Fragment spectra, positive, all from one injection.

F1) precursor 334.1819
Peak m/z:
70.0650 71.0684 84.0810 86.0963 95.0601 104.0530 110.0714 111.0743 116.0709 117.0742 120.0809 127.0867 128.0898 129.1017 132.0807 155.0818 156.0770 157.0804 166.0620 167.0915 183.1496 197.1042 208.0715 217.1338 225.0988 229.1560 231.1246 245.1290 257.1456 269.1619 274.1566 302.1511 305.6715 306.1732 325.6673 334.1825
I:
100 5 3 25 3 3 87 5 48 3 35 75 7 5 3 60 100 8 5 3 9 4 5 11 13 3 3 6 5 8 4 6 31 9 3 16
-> Low-mass fragments fit 127.0867 C6H11N2O+, 116.0709 C5H10NO2+, 110.0714 C5H8N3+, 86.0963 C5H12N+, 70.0650 C4H8N+. Possible markers: 110.0714 (histidine immonium), 86.0963 (leucine or isoleucine immonium), 70.0650 (proline immonium). No confident formula. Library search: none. RT 3.7 min.

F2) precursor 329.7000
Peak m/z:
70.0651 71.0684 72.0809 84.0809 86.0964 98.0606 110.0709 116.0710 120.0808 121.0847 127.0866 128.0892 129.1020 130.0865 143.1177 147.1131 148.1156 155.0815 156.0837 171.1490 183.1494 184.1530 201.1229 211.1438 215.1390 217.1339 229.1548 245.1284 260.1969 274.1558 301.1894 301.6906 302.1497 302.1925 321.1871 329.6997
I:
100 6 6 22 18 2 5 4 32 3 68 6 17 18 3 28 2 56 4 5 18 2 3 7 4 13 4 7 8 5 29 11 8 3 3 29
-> Low-mass fragments fit 129.1020 C6H13N2O+, 127.0866 C6H11N2O+, 110.0709 C5H8N3+, 86.0964 C5H12N+, 84.0809 C5H10N+, 72.0809 C4H10N+, 70.0651 C4H8N+. Possible markers: 86.0964 (leucine or isoleucine immonium), 84.0809 (lysine or pipecolate immonium), 70.0651 (proline immonium). No confident formula. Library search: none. RT 3.3 min.

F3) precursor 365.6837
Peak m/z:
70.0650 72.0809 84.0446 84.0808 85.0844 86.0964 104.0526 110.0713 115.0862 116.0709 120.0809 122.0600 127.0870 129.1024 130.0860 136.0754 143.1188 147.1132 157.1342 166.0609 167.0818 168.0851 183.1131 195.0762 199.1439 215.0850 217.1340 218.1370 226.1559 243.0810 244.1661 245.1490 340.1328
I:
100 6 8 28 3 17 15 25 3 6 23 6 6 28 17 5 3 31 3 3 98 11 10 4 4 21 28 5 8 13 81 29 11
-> Low-mass fragments fit 147.1132 C6H15N2O2+, 130.0860 C6H12NO2+, 129.1024 C6H13N2O+, 127.0870 C6H11N2O+, 122.0600 C7H8NO+, 116.0709 C5H10NO2+, 110.0713 C5H8N3+, 86.0964 C5H12N+, 84.0808 C5H10N+, 84.0446 C4H6NO+, 72.0809 C4H10N+, 70.0650 C4H8N+. Possible markers: 110.0713 (histidine immonium), 86.0964 (leucine or isoleucine immonium), 84.0808 (lysine or pipecolate immonium). No confident formula. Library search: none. RT 3.3 min.

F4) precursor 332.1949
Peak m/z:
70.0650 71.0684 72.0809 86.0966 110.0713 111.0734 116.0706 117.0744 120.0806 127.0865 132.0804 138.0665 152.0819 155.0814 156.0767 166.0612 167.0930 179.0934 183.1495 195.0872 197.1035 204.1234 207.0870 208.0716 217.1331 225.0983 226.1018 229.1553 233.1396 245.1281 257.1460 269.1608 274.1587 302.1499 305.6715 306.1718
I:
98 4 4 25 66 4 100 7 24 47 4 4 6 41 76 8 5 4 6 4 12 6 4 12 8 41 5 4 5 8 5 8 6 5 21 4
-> Low-mass fragments fit 156.0767 C6H10N3O2+, 155.0814 C7H11N2O2+, 152.0819 C7H10N3O+, 127.0865 C6H11N2O+, 116.0706 C5H10NO2+, 110.0713 C5H8N3+, 86.0966 C5H12N+, 70.0650 C4H8N+. Possible markers: 110.0713 (histidine immonium), 86.0966 (leucine or isoleucine immonium), 70.0650 (proline immonium). No confident formula. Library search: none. RT 3.7 min.

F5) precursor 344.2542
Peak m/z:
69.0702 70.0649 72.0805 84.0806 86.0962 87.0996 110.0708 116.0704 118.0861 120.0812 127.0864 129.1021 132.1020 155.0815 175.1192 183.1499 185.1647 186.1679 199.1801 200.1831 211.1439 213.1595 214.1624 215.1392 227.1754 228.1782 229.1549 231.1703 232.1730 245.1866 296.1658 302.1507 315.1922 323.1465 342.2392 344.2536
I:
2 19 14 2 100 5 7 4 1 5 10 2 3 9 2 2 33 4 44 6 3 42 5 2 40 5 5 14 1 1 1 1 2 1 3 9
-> [M+H]+ of C17H33N3O4; a weak lead is Leu-Ile-Val, CCC(C)C(NC(=O)C(N)CC(C)C)C(=O)NC(C(=O)O)C(C)C or something close to it. Confidence 0.51. RT 3.3 min.
Peak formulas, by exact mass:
  70.0649 C4H8N+
  72.0805 C4H10N+
  86.0962 C5H12N+
  110.0708 C5H8N3+
  127.0864 C6H11N2O+
  155.0815 C7H11N2O2+
  185.1647 C10H21N2O+
  199.1801 C11H23N2O+
  213.1595 C11H21N2O2+
  227.1754 C12H23N2O2+
  229.1549 C11H21N2O3+
  231.1703 C11H23N2O3+
  344.2536 precursor

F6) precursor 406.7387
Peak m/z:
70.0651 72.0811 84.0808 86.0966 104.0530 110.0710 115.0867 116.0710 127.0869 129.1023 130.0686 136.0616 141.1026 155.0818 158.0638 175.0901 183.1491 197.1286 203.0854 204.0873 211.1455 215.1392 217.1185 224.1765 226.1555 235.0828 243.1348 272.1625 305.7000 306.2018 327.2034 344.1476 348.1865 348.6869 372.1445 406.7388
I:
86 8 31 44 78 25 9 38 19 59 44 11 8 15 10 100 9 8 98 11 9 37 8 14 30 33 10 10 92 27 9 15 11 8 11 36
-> Low-mass fragments fit 155.0818 C7H11N2O2+, 141.1026 C7H13N2O+, 136.0616 C5H6N5+, 129.1023 C6H13N2O+, 127.0869 C6H11N2O+, 116.0710 C5H10NO2+, 115.0867 C5H11N2O+, 110.0710 C5H8N3+, 86.0966 C5H12N+, 84.0808 C5H10N+, 72.0811 C4H10N+, 70.0651 C4H8N+. Possible markers: 110.0710 (histidine immonium), 86.0966 (leucine or isoleucine immonium), 84.0808 (lysine or pipecolate immonium). No confident formula. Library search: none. RT 3.8 min.

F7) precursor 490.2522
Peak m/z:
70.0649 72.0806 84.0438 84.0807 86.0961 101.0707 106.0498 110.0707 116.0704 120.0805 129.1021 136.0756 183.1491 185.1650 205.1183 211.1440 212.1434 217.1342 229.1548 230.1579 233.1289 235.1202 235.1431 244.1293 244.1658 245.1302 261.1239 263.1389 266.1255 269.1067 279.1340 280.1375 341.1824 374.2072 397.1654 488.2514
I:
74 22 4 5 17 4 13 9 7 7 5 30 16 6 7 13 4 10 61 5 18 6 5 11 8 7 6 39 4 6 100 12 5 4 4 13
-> Ion formula probably C28H33N4O4+. What was isolated is the M+1 isotope of that ion. Confidence 0.78. RT 3.2 min.

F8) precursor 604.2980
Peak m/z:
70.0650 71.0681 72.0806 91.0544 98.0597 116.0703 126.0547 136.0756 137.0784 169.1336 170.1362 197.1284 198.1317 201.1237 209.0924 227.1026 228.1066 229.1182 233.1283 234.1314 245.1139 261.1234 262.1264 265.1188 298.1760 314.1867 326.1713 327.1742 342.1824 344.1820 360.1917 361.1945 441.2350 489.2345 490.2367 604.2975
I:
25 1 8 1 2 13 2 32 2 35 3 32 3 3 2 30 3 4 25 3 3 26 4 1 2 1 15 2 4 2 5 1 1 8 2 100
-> Likely beta-casochemotide-1, CC(C)C(NC(=O)C1CCCN1C(=O)C(N)Cc1ccc(O)cc1)C(=O)NC(CCC(=O)O)C(=O)N1CCCC1C(=O)O or a close isomer (C29H41N5O9, [M+H]+). Likely class: Polypeptides. Confidence 0.77. RT 3.5 min.
Candidates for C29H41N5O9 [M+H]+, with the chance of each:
  beta-casochemotide-1, CC(C)C(NC(=O)C1CCCN1C(=O)C(N)Cc1ccc(O)cc1)C(=O)NC(CCC(=O)O)C(=O)N1CCCC1C(=O)O: 0.77
  something else: 0.23
Peak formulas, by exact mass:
  70.0650 C4H8N+
  72.0806 C4H10N+
  98.0597 C5H8NO+
  116.0703 C5H10NO2+
  126.0547 C6H8NO2+
  136.0756 C8H10NO+
  169.1336 C9H17N2O+
  197.1284 C10H17N2O2+
  201.1237 C9H17N2O3+
  209.0924 C10H13N2O3+
  227.1026 C10H15N2O4+
  229.1182 C10H17N2O4+
  233.1283 C13H17N2O2+
  245.1139 C10H17N2O5+
  261.1234 C14H17N2O3+
  298.1760 C14H24N3O4+
  326.1713 C15H24N3O5+
  344.1820 C15H26N3O6+
  360.1917 C19H26N3O4+
  489.2345 C24H33N4O7+
  604.2975 precursor

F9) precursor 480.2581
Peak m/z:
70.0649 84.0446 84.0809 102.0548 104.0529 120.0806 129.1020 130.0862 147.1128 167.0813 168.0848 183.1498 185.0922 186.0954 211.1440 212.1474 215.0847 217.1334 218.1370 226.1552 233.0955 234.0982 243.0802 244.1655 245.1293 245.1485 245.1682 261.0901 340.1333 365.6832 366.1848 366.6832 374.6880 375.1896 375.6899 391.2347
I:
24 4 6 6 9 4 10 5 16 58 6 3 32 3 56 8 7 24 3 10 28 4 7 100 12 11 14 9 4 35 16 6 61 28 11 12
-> Low-mass fragments fit 167.0813 C8H11N2O2+, 147.1128 C6H15N2O2+, 130.0862 C6H12NO2+, 129.1020 C6H13N2O+, 102.0548 C4H8NO2+, 84.0809 C5H10N+, 70.0649 C4H8N+. Possible markers: 70.0649 (proline immonium). No confident formula. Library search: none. RT 3.5 min.

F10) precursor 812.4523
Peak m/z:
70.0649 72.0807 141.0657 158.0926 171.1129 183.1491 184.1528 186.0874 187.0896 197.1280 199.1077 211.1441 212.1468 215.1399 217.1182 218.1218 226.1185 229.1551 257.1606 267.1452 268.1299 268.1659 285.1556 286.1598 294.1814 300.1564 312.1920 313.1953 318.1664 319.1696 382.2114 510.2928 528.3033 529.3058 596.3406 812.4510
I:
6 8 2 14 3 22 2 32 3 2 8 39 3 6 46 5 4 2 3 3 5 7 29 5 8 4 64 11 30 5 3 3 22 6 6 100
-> Ion C36H62N9O12+, likely [M+H]+ of C36H61N9O12; structure open. Likely class: Polypeptides. Confidence 0.82. RT 3.7 min.
Peak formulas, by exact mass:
  70.0649 C4H8N+
  72.0807 C4H10N+
  158.0926 C6H12N3O2+
  171.1129 C8H15N2O2+
  186.0874 C7H12N3O3+
  199.1077 C9H15N2O3+
  211.1441 C11H19N2O2+
  215.1399 C10H19N2O3+
  217.1182 C9H17N2O4+
  226.1185 C10H16N3O3+
  257.1606 C11H21N4O3+
  267.1452 C12H19N4O3+
  268.1659 C13H22N3O3+
  285.1556 C12H21N4O4+
  294.1814 C15H24N3O3+
  382.2114 C22H28N3O3+
  812.4510 precursor

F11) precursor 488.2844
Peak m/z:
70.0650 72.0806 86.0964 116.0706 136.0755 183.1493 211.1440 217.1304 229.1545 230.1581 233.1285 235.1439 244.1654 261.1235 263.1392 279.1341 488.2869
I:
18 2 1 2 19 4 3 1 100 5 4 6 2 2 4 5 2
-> Low-mass fragments fit 136.0755 C8H10NO+, 70.0650 C4H8N+. Possible markers: 136.0755 (tyrosine immonium), 70.0650 (proline immonium). No confident formula. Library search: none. RT 3.5 min.

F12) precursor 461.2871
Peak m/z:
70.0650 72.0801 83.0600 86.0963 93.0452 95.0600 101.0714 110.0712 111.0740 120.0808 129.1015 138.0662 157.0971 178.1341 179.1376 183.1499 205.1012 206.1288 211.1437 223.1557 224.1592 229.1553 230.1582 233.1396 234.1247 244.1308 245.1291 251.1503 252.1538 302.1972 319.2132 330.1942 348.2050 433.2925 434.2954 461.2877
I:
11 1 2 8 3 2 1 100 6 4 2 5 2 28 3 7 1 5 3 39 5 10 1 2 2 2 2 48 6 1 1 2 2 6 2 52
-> Ion formula probably C23H37N6O4+. This ion alone may not settle the call. Confidence 0.69. RT 3.8 min.
Peak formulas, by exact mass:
  70.0650 C4H8N+
  86.0963 C5H12N+
  110.0712 C5H8N3+
  138.0662 C6H8N3O+
  178.1341 C10H16N3+
  206.1288 C11H16N3O+
  223.1557 C11H19N4O+
  229.1553 C11H21N2O3+
  251.1503 C12H19N4O2+
  433.2925 C22H37N6O3+
  461.2877 precursor

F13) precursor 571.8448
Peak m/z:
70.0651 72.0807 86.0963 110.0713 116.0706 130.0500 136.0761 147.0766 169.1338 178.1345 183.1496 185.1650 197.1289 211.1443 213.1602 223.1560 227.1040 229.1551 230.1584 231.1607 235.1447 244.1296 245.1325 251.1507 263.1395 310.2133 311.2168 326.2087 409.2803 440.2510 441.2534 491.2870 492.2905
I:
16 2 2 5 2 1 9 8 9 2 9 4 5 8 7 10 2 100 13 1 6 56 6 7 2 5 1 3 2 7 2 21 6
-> Low-mass fragments fit 169.1338 C9H17N2O+, 147.0766 C5H11N2O3+, 136.0761 C8H10NO+, 110.0713 C5H8N3+, 70.0651 C4H8N+. Possible markers: 70.0651 (proline immonium). No confident formula. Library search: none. RT 3.8 min.

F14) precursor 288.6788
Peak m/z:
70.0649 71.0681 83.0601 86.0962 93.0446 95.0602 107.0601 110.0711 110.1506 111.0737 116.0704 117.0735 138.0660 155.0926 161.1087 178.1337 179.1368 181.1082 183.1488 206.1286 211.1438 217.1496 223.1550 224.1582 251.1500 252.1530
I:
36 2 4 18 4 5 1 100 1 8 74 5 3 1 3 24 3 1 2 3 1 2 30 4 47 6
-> Low-mass fragments fit 86.0962 C5H12N+, 70.0649 C4H8N+. Possible markers: 86.0962 (leucine or isoleucine immonium), 70.0649 (proline immonium). No confident formula. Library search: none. RT 3.4 min.

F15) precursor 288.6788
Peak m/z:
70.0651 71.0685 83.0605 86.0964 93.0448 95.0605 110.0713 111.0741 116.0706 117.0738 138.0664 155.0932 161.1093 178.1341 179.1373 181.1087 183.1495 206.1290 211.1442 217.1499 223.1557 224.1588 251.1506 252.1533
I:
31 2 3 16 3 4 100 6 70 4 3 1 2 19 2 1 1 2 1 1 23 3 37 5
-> Low-mass fragments fit 86.0964 C5H12N+, 70.0651 C4H8N+. Possible markers: 86.0964 (leucine or isoleucine immonium), 70.0651 (proline immonium). No confident formula. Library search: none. RT 3.9 min.

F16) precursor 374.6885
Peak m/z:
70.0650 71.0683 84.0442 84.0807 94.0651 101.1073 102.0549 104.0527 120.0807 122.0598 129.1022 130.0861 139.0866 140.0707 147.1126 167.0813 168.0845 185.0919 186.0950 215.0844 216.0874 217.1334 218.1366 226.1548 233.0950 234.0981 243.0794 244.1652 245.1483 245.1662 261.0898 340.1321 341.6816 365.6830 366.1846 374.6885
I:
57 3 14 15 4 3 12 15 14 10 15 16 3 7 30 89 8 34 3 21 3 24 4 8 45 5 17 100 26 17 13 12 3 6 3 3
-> Low-mass fragments fit 167.0813 C8H11N2O2+, 147.1126 C6H15N2O2+, 140.0707 C7H10NO2+, 130.0861 C6H12NO2+, 129.1022 C6H13N2O+, 122.0598 C7H8NO+, 102.0549 C4H8NO2+, 84.0807 C5H10N+, 84.0442 C4H6NO+, 70.0650 C4H8N+. Possible markers: 84.0807 (lysine or pipecolate immonium), 70.0650 (proline immonium). No confident formula. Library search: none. RT 3.5 min.

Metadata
Instrument: impact
Run type: blank
Data set: Burkholderia trimethoprim LB
